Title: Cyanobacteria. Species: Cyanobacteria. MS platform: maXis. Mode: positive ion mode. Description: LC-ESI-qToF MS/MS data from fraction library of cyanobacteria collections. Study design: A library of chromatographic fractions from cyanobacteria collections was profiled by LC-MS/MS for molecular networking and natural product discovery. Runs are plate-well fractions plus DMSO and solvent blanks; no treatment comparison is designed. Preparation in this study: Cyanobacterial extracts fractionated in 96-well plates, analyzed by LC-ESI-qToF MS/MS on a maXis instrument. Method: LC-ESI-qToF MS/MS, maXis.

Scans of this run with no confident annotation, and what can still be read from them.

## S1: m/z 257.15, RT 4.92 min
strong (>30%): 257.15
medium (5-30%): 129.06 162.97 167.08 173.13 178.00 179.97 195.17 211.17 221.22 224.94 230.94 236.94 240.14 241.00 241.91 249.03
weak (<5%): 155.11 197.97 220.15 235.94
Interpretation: Tentative composition C15H22NaO2+. Another ion of the same compound would help confirm this.

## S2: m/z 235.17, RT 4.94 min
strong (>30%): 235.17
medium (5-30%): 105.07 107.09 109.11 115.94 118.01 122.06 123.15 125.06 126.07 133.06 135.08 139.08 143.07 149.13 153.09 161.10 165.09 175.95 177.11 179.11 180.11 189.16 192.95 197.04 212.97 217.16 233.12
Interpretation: Tentative composition C15H23O2+.

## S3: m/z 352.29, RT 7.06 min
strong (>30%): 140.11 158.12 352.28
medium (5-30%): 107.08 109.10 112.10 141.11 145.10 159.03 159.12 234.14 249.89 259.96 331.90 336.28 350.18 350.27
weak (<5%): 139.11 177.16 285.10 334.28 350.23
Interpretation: Tentative composition C21H38NO3+.

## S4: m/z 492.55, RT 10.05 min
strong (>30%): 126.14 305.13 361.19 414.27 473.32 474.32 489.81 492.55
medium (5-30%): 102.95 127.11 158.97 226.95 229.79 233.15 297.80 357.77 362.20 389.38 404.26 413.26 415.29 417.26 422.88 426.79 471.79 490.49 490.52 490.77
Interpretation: Tentative composition C34H70N+. Another ion of the same compound would help confirm this.
